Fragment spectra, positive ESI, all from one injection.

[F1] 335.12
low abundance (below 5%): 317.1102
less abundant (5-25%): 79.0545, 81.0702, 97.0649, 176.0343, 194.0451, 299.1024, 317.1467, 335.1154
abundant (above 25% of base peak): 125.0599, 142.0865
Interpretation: Small ions: 142.0865 C7H12NO2+, 125.0599 C7H9O2+, 97.0649 C6H9O+, 81.0702 C6H9+, 79.0545 C6H7+. Formula: undetermined. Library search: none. RT = 4.0 min

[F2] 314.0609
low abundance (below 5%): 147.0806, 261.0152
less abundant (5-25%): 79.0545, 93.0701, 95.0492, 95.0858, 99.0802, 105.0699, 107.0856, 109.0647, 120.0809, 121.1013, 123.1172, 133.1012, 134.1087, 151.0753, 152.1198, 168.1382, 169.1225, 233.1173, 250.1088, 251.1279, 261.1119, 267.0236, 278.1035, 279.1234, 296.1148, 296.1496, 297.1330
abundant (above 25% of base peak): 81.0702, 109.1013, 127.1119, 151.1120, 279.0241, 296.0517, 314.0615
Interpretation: Small ions: 109.1013 C8H13+, 109.0647 C7H9O+, 107.0856 C8H11+, 105.0699 C8H9+, 95.0858 C7H11+, 95.0492 C6H7O+, 93.0701 C7H9+, 81.0702 C6H9+, 79.0545 C6H7+. Formula: undetermined. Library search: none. RT = 4.1 min

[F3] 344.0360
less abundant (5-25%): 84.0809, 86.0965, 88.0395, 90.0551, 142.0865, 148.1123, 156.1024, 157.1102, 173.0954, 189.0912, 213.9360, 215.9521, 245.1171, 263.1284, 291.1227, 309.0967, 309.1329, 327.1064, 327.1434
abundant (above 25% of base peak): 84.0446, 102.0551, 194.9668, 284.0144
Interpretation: Small ions: 142.0865 C7H12NO2+, 102.0551 C4H8NO2+, 90.0551 C3H8NO2+, 88.0395 C3H6NO2+, 86.0965 C5H12N+, 84.0809 C5H10N+, 84.0446 C4H6NO+. Formula: undetermined. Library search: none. RT = 4.1 min

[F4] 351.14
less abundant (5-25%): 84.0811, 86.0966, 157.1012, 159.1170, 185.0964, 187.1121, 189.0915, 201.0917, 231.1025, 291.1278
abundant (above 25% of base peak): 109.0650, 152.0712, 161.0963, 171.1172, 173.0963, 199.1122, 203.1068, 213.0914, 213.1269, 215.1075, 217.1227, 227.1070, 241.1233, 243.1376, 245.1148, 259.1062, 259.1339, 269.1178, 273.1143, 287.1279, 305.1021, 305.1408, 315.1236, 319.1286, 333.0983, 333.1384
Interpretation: Likely calcium adduct ion: CaC18H28O2Cl+. RT = 4.1 min

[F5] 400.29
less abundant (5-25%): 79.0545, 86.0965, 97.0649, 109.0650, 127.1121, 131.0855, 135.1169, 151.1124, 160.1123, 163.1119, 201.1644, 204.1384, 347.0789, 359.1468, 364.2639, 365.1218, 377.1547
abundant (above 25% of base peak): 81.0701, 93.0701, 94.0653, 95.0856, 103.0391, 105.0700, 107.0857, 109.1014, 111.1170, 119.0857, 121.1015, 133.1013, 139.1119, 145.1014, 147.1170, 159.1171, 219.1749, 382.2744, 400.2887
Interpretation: Small ions: 163.1119 C11H15O+, 160.1123 C11H14N+, 159.1171 C12H15+, 151.1124 C10H15O+, 147.1170 C11H15+, 145.1014 C11H13+, 139.1119 C9H15O+, 135.1169 C10H15+, 133.1013 C10H13+, 131.0855 C10H11+, 127.1121 C8H15O+, 121.1015 C9H13+, 119.0857 C9H11+, 111.1170 C8H15+, 109.1014 C8H13+, 109.0650 C7H9O+, 107.0857 C8H11+, 105.0700 C8H9+, 103.0391 C4H7O3+, 97.0649 C6H9O+, 95.0856 C7H11+, 94.0653 C6H8N+, 93.0701 C7H9+, 86.0965 C5H12N+, 81.0701 C6H9+, 79.0545 C6H7+. Formula: undetermined. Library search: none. RT = 4.1 min

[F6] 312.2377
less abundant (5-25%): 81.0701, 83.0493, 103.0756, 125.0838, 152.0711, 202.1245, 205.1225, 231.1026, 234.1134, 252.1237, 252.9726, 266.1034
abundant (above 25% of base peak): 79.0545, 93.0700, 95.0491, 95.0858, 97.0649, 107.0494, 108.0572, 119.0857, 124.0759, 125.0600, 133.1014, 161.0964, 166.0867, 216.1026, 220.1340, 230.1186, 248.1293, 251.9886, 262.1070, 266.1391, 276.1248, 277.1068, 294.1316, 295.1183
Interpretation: Small ions: 124.0759 C7H10NO+, 107.0494 C7H7O+, 103.0756 C5H11O2+, 97.0649 C6H9O+, 95.0858 C7H11+, 95.0491 C6H7O+, 93.0700 C7H9+, 83.0493 C5H7O+, 81.0701 C6H9+, 79.0545 C6H7+. Formula: undetermined. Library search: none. RT = 4.1 min

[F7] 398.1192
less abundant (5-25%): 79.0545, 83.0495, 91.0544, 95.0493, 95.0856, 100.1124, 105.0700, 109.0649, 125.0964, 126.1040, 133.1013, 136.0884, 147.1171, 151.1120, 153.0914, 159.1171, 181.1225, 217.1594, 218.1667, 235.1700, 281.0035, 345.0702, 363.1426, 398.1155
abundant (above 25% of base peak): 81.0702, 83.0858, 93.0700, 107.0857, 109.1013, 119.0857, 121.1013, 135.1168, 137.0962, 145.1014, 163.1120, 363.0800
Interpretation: Small ions: 163.1120 C11H15O+, 159.1171 C12H15+, 151.1120 C10H15O+, 147.1171 C11H15+, 145.1014 C11H13+, 137.0962 C9H13O+, 135.1168 C10H15+, 133.1013 C10H13+, 125.0964 C8H13O+, 121.1013 C9H13+, 119.0857 C9H11+, 109.1013 C8H13+, 109.0649 C7H9O+, 107.0857 C8H11+, 105.0700 C8H9+, 100.1124 C6H14N+, 95.0856 C7H11+, 95.0493 C6H7O+, 93.0700 C7H9+, 91.0544 C7H7+, 83.0858 C6H11+, 83.0495 C5H7O+, 81.0702 C6H9+, 79.0545 C6H7+. Formula: undetermined. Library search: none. RT = 4.1 min

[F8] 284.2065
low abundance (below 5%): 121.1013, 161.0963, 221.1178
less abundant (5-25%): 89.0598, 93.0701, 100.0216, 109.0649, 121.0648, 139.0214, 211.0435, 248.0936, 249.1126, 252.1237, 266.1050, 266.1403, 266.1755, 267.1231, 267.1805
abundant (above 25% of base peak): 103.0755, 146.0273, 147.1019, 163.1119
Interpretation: Formula: undetermined. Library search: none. RT = 4.1 min

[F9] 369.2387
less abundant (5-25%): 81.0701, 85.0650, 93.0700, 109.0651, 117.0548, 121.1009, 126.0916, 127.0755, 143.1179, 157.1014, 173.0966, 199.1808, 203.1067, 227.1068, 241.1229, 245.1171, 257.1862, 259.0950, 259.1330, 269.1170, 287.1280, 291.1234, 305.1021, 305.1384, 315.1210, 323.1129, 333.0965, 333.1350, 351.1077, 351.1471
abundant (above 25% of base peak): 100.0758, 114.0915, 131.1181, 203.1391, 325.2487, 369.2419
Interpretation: Small ions: 157.1014 C12H13+, 143.1179 C7H15N2O+, 131.1181 C6H15N2O+, 127.0755 C7H11O2+, 126.0916 C7H12NO+, 121.1009 C9H13+, 117.0548 C5H9O3+, 114.0915 C6H12NO+, 109.0651 C7H9O+, 100.0758 C5H10NO+, 93.0700 C7H9+, 85.0650 C5H9O+, 81.0701 C6H9+. Formula: undetermined. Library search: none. RT = 4.1 min

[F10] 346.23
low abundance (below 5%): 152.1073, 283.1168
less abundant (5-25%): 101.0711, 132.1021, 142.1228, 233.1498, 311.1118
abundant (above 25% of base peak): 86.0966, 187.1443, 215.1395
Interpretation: Small ions: 142.1228 C8H16NO+, 132.1021 C6H14NO2+, 101.0711 C4H9N2O+, 86.0966 C5H12N+. Formula: undetermined. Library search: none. RT = 4.1 min

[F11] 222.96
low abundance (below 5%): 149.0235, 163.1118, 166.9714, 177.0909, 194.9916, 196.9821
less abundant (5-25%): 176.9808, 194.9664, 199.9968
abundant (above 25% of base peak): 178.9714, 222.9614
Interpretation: Likely inorganic or metal-containing ion. This scan alone may not settle the call. RT = 4.2 min

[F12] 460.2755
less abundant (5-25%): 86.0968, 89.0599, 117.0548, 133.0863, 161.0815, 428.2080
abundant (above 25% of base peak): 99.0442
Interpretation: Small ions: 133.0863 C6H13O3+, 117.0548 C5H9O3+, 99.0442 C5H7O2+, 89.0599 C4H9O2+, 86.0968 C5H12N+. Formula: undetermined. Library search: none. RT = 4.2 min

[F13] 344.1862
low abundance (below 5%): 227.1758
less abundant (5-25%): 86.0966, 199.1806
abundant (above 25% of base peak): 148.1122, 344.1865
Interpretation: Small ions: 148.1122 C10H14N+, 86.0966 C5H12N+. Formula: undetermined. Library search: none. RT = 4.2 min

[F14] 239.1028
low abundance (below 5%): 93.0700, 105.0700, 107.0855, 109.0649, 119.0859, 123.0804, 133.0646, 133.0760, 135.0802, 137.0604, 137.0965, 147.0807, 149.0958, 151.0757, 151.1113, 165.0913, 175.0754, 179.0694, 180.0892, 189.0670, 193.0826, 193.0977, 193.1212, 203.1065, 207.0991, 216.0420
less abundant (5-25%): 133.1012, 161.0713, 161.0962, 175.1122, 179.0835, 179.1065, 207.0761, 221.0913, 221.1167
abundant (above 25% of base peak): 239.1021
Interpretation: Small ions: 137.0965 C9H13O+, 137.0604 C8H9O2+, 133.1012 C10H13+, 133.0760 C8H9N2+, 123.0804 C8H11O+, 119.0859 C9H11+, 109.0649 C7H9O+, 107.0855 C8H11+, 105.0700 C8H9+, 93.0700 C7H9+. Formula: undetermined. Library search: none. RT = 4.2 min

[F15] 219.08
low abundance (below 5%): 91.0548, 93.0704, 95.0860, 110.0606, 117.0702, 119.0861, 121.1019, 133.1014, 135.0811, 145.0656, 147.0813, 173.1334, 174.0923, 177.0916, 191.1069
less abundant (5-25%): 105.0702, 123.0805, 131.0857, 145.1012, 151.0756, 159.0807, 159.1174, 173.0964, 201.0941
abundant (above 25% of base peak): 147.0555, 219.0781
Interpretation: Small ions: 145.1012 C11H13+, 131.0857 C10H11+, 123.0805 C8H11O+, 117.0702 C9H9+, 110.0606 C6H8NO+, 105.0702 C8H9+, 95.0860 C7H11+, 93.0704 C7H9+, 91.0548 C7H7+. Formula: undetermined. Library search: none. RT = 4.2 min

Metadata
Study organism: Pseudonitzschia
MS platform: Q-Exactive
Preparation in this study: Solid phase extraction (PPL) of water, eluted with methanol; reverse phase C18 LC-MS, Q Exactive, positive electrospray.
Sample: setting: coastal seawater site; extract: unfiltered; material: coastal seawater dissolved organic matter
Project: Pseudonitzschia Metabolomes
Repository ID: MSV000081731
